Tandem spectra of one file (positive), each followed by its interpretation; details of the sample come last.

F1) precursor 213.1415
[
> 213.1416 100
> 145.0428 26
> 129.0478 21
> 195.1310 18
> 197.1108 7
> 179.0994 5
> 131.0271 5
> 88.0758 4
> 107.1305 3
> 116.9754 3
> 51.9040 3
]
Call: Losses from the precursor: H2O to 195.1310. Eluted at 806 s.

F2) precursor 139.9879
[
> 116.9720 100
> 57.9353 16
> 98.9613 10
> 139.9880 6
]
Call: Reads as inorganic or metal-containing ion. (p = 0.80). Eluted at 822 s.

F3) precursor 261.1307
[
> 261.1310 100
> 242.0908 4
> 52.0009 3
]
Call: Composition C10H22NaO6+; not identified further. Another ion of the same compound would help confirm this. Eluted at 819 s.

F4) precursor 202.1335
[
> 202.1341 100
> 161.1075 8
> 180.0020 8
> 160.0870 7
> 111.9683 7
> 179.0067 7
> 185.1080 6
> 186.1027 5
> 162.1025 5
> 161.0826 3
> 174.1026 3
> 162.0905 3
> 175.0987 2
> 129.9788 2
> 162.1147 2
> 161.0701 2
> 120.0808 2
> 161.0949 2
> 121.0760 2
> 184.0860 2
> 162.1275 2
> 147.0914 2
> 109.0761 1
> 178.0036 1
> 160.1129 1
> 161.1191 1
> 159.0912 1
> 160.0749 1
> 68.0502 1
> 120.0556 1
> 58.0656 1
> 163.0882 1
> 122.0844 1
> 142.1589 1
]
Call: Tentative composition C12H16N3+. (p = 0.83). Eluted at 828 s.
Peaks:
- 58.0656 C3H8N+ (loss of C9H8N2)
- 68.0502 C4H6N+ (loss of C8H10N2)
- 109.0761 C6H9N2+ (loss of C6H7N)
- 120.0556 C6H6N3+ (loss of C6H10)
- 120.0808 C8H10N+ (loss of C4H6N2)
- 121.0760 C7H9N2+ (loss of C5H7N)
- 122.0844 C7H10N2+•
- 147.0914 C9H11N2+ (loss of C3H5N)
- 159.0912 C10H11N2+ (loss of C2H5N)
- 160.0870 C9H10N3+ (loss of C3H6)
- 160.1129 C11H14N+ (loss of CH2N2)
- 161.0949 C9H11N3+•
- 161.1075 C10H13N2+ (loss of C2H3N)
- 161.1191 C11H15N+•
- 162.1025 C9H12N3+ (loss of C3H4)
- 162.1147 C10H14N2+•
- 162.1275 C11H16N+ (loss of CN2)
- 174.1026 C10H12N3+ (loss of C2H4)
- 185.1080 C12H13N2+ (loss of NH3)
- 186.1027 C11H12N3+ (loss of CH4)
- 202.1341 C12H16N3+ precursor

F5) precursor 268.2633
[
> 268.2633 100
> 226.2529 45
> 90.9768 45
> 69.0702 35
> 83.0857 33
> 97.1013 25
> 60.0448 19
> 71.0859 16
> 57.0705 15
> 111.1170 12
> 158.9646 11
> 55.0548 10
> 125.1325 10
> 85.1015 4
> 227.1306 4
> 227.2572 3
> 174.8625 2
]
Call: Tentative composition C17H34NO+. (p = 0.80). Eluted at 828 s.
Candidates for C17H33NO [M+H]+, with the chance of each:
- N-[(E)-pentadec-2-enyl]acetamide, CCCCCCCCCCCCC=CCNC(C)=O (0.27)
- other (0.73)
Peaks:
- 55.0548 C4H7+
- 57.0705 C4H9+
- 60.0448 C2H6NO+
- 69.0702 C5H9+ (loss of C12H25NO)
- 71.0859 C5H11+ (loss of C12H23NO)
- 83.0857 C6H11+ (loss of C11H23NO)
- 85.1015 C6H13+ (loss of C11H21NO)
- 97.1013 C7H13+ (loss of C10H21NO)
- 111.1170 C8H15+ (loss of C9H19NO)
- 125.1325 C9H17+ (loss of C8H17NO)
- 226.2529 C15H32N+ (loss of C2H2O)
- 268.2633 C17H34NO+ precursor

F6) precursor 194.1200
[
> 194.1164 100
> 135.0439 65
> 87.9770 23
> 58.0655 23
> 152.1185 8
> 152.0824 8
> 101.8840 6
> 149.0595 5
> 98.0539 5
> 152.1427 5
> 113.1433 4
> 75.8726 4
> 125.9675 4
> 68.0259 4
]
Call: Unknown. Eluted at 814 s.

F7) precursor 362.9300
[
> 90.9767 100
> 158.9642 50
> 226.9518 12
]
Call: Likely salt cluster ion: C2H9O10SNa6+. (p = 0.97). Eluted at 827 s.

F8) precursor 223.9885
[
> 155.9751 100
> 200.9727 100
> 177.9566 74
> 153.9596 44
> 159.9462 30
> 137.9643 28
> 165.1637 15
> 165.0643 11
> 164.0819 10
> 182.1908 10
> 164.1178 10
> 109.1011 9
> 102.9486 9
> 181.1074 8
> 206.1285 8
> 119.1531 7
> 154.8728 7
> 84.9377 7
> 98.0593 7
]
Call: Reads as inorganic or metal-containing ion. (p = 0.80). Eluted at 826 s.

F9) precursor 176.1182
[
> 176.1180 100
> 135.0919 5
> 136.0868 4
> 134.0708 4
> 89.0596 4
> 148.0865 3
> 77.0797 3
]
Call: Tentative composition C10H14N3+. (p = 0.80). Eluted at 820 s.
Peaks:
- 134.0708 C7H8N3+ (loss of C3H6)
- 135.0919 C8H11N2+ (loss of C2H3N)
- 136.0868 C7H10N3+ (loss of C3H4)
- 148.0865 C8H10N3+ (loss of C2H4)
- 176.1180 C10H14N3+ precursor

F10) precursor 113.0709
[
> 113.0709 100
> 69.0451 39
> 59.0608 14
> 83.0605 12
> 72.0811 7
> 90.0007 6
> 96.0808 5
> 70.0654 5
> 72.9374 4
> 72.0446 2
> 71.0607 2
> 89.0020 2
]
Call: Ion C5H9N2O+, likely [M+H]+ of C5H8N2O; structure open. (p = 0.89). Eluted at 824 s.
Peaks:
- 59.0608 C2H7N2+ (loss of C3H2O)
- 69.0451 C3H5N2+ (loss of C2H4O)
- 70.0654 C4H8N+ (loss of HNCO)
- 71.0607 C3H7N2+ (loss of C2H2O)
- 72.0446 C3H6NO+ (loss of C2H3N)
- 83.0605 C4H7N2+ (loss of CH2O)
- 113.0709 C5H9N2O+ precursor

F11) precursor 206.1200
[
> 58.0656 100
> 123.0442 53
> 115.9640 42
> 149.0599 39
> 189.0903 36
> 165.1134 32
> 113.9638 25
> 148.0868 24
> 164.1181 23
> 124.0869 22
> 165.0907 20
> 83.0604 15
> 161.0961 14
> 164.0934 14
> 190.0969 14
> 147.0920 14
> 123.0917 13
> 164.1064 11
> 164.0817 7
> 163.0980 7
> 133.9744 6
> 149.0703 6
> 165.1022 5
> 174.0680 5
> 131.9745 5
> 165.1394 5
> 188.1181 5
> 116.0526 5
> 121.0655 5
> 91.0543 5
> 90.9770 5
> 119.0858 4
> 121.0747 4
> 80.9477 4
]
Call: No confident match or formula. Eluted at 827 s.

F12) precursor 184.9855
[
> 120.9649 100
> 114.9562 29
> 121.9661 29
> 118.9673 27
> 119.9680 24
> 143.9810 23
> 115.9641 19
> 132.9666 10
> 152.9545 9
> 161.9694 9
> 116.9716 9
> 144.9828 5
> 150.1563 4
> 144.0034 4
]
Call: Reads as inorganic or metal-containing ion. (p = 0.80). Eluted at 808 s.

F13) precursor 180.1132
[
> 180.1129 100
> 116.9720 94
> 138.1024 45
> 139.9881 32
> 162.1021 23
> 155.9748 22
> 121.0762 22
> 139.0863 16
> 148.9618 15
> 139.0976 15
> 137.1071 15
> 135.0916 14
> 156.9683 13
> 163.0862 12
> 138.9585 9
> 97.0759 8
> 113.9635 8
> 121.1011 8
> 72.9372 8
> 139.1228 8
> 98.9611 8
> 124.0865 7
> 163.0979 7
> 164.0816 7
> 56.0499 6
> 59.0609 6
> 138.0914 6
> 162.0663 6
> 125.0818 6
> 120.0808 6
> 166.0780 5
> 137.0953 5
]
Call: Tentative composition C9H14N3O+. Eluted at 826 s.

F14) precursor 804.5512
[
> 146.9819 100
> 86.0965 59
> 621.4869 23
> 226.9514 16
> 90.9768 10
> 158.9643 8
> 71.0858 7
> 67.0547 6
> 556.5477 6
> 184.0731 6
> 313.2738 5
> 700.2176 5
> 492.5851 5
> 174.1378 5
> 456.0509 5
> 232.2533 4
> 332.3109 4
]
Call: Ion C44H80NNaO8P+, likely [M+Na]+ of C44H80NO8P; structure open. (p = 0.89). Eluted at 828 s.
Peaks:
- 67.0547 C5H7+
- 71.0858 C5H11+
- 86.0965 C5H12N+
- 146.9819 C2H5NaO4P+
- 313.2738 C19H37O3+
- 556.5477 C38H70NO+

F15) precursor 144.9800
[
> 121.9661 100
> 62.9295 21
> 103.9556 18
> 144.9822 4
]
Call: Reads as inorganic or metal-containing ion. A better scan would help confirm this. (p = 0.74). Eluted at 824 s.

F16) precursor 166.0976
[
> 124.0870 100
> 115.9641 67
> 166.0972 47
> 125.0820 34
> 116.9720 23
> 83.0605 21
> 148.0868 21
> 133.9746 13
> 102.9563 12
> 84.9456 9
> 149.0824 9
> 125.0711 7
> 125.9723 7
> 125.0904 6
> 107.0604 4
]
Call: Composition C8H12N3O+; not identified further. A better scan would help confirm this. Eluted at 809 s.

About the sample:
Mass spectrometer: Q Exactive
Sample: run type: blank
Title: ABX 3D Mouse Plates 22-28
